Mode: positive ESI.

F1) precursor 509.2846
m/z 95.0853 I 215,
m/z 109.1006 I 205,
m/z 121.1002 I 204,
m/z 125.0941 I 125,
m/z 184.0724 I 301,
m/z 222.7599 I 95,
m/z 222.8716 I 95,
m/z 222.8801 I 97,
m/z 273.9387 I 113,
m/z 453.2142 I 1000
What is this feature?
By mass alone: 121.1002 C9H13+, 109.1006 C8H13+, 95.0853 C7H11+. Formula: undetermined. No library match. RT 3.0 min.

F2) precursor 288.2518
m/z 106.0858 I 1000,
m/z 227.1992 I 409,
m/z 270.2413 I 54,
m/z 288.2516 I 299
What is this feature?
Likely Lauryl diethanolamide, CCCCCCCCCCCC(=O)N(CCO)CCO or a close isomer (C16H33NO3, [M+H]+). Likely class: Fatty Acyls. RT 3.1 min.
Peaks: m/z 288.2516 C16H34NO3+ precursor; m/z 270.2413 C16H32NO2+; m/z 227.1992 C14H27O2+; m/z 106.0858 C4H12NO2+
Chance of each structure for C16H33NO3 [M+H]+: Lauryl diethanolamide, CCCCCCCCCCCC(=O)N(CCO)CCO: 43%; other: 57%

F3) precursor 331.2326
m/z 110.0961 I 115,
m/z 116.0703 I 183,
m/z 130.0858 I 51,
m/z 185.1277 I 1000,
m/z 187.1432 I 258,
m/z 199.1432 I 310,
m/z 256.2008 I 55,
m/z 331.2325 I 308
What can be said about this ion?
By mass alone: 130.0858 C6H12NO2+, 116.0703 C5H10NO2+, 110.0961 C7H12N+. Formula candidates: C15H31N4O4+ 0.13. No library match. RT 3.4 min.

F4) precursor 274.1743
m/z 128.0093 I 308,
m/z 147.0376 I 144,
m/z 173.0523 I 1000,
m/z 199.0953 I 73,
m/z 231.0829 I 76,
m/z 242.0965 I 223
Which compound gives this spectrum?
Ion formula probably C12H24N3O4+. This scan alone may not settle the call. Much of the strong signal is not assigned to this ion. RT 3.7 min.

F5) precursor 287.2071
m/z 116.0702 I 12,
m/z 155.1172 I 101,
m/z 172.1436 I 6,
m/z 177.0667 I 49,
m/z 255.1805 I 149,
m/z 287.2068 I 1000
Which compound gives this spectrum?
Precursor loses CH4O to 255.1805. By mass alone: 155.1172 C8H15N2O+, 116.0702 C5H10NO2+. Formula: undetermined. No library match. RT 3.5 min.

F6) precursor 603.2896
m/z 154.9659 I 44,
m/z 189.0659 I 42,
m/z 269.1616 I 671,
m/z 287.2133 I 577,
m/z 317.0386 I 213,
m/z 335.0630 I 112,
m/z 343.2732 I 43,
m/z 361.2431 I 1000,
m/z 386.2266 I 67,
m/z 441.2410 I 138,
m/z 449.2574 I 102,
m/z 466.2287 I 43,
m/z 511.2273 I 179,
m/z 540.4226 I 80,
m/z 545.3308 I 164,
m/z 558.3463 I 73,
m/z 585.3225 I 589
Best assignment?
Ion formula probably C29H48O11P+. This scan alone may not settle the call. RT 2.9 min.

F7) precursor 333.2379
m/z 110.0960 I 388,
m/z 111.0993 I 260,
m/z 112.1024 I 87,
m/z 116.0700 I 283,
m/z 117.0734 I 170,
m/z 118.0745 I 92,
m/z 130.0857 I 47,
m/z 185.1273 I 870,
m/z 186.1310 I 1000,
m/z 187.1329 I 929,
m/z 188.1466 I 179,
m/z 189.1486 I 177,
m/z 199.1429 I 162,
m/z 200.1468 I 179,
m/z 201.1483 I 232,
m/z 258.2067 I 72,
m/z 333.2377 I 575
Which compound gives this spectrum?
By mass alone: 116.0700 C5H10NO2+, 110.0960 C7H12N+. Formula: undetermined. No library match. RT 3.6 min.

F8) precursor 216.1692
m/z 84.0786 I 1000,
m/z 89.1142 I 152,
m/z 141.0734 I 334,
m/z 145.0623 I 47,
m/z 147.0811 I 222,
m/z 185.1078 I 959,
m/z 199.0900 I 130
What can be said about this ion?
Ion formula C10H22N3O2+; adduct and structure open. This scan alone may not settle the call. Much of the strong signal is not assigned to this ion. RT 3.6 min.

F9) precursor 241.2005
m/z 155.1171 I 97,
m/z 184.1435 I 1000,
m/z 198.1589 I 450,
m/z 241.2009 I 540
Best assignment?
Ion formula probably C12H25N4O+. RT 3.9 min.
Peaks: m/z 241.2009 C12H25N4O+ precursor; m/z 198.1589 C10H20N3O+; m/z 184.1435 C9H18N3O+; m/z 155.1171 C8H15N2O+

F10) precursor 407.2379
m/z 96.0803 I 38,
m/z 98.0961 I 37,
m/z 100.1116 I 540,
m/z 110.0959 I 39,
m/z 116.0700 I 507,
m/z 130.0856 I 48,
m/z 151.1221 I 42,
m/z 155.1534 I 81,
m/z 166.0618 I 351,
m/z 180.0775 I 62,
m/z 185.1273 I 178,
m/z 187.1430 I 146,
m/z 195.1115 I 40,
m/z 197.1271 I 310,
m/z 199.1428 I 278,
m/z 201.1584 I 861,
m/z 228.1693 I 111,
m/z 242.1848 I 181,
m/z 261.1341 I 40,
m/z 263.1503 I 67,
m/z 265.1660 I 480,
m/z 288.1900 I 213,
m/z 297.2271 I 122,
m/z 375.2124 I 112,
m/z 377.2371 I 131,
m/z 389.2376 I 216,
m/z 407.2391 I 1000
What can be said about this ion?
Precursor loses CH4O to 375.2124. By mass alone: 155.1534 C9H19N2+, 130.0856 C6H12NO2+, 116.0700 C5H10NO2+, 100.1116 C6H14N+. Formula: undetermined. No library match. RT 3.8 min.

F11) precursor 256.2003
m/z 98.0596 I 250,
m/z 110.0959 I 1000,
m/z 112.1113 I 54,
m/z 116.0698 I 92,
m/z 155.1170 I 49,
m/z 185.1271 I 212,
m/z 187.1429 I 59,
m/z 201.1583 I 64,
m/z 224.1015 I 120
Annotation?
Formula candidates: C13H26N3O2+ 0.78. Top candidate: [M+H]+ of C13H25N3O2. If C13H26N3O2+: assigned ions: 201.1583 C10H21N2O2+, 187.1429 C9H19N2O2+, 185.1271 C9H17N2O2+, 155.1170 C8H15N2O+, 116.0698 C5H10NO2+, 112.1113 C7H14N+, 110.0959 C7H12N+, 98.0596 C5H8NO+. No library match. RT 3.8 min.

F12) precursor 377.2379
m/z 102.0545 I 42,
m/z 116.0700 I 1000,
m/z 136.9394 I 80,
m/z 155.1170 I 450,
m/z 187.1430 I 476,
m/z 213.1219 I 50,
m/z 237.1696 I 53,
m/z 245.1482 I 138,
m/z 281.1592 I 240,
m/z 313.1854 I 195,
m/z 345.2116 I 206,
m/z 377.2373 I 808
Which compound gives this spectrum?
[M+H]+ of C16H32N4O6; best candidate, uncertain: COC(=O)NCCCNCCCCN(CCCNC(=O)OC)C(=O)OC. RT 3.4 min.
Peaks: m/z 377.2373 C16H33N4O6+ precursor; m/z 345.2116 C15H29N4O5+; m/z 313.1854 C14H25N4O4+; m/z 281.1592 C13H21N4O3+; m/z 245.1482 C11H21N2O4+; m/z 213.1219 C10H17N2O3+; m/z 187.1430 C9H19N2O2+; m/z 155.1170 C8H15N2O+; m/z 116.0700 C5H10NO2+; m/z 102.0545 C4H8NO2+
Chance of each structure for C16H32N4O6 [M+H]+: COC(=O)NCCCNCCCCN(CCCNC(=O)OC)C(=O)OC: 69%; other: 31%

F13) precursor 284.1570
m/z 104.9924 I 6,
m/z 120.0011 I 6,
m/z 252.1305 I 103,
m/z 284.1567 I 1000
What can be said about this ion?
Ion C11H23N3NaO4+, likely [M+Na]+ of C11H23N3O4; structure open. This ion alone may not settle the call. RT 3.4 min.
Peaks: m/z 284.1567 C11H23N3NaO4+ precursor; m/z 252.1305 C10H19N3NaO3+

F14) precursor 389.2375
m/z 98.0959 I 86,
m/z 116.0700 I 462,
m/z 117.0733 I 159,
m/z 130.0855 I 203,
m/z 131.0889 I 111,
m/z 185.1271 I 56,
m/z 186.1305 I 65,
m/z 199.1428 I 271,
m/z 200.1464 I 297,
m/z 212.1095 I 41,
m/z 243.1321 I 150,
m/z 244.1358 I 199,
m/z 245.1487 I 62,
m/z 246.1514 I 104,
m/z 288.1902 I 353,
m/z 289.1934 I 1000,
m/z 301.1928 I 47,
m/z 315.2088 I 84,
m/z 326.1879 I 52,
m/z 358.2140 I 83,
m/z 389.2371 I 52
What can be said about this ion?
By mass alone: 130.0855 C6H12NO2+, 116.0700 C5H10NO2+, 98.0959 C6H12N+. Formula: undetermined. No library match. RT 4.0 min.

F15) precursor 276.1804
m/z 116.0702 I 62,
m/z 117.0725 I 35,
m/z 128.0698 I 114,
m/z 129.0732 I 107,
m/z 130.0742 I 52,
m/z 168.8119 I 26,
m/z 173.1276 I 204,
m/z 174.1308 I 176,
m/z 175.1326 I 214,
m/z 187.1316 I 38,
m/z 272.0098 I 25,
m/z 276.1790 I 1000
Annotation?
By mass alone: 128.0698 C6H10NO2+, 116.0702 C5H10NO2+. Formula: undetermined. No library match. RT 4.0 min.

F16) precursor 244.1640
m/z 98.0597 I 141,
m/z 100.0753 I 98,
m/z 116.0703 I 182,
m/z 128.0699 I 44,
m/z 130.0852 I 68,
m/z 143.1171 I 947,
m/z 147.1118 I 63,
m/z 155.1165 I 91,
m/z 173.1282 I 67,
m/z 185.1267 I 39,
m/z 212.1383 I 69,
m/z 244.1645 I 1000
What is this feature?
Ion formula probably C11H22N3O3+. This ion alone may not settle the call. RT 3.9 min.
Peaks: m/z 244.1645 C11H22N3O3+ precursor; m/z 212.1383 C10H18N3O2+; m/z 185.1267 C9H17N2O2+; m/z 173.1282 C8H17N2O2+; m/z 155.1165 C8H15N2O+; m/z 147.1118 C6H15N2O2+; m/z 143.1171 C7H15N2O+; m/z 130.0852 C6H12NO2+; m/z 128.0699 C6H10NO2+; m/z 116.0703 C5H10NO2+; m/z 100.0753 C5H10NO+; m/z 98.0597 C5H8NO+

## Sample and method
Species: Mus musculus
Instrument: LTQ Orbitrap Velos Pro
This injection: time: 4 days; method: lipidomics LC-MS/MS positive mode, LTQ Orbitrap Velos Pro; material: lung
Dataset: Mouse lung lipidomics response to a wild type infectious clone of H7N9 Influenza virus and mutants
